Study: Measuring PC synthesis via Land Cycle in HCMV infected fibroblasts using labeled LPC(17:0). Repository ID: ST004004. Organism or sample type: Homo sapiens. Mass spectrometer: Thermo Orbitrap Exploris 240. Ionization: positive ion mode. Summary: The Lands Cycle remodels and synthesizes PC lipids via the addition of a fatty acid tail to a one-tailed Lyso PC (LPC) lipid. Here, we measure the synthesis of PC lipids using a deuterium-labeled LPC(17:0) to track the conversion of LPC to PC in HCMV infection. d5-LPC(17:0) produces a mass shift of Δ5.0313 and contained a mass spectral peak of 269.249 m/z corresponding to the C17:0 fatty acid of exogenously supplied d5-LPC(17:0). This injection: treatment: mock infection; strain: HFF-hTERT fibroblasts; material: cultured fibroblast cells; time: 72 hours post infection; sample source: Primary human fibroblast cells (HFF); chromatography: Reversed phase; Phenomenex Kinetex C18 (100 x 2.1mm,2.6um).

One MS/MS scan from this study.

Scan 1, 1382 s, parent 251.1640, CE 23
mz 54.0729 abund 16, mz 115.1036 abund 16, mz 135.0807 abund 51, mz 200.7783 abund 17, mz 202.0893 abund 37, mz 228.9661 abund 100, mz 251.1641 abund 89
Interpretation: Tentative composition C15H23O3+. A better scan would help confirm this.
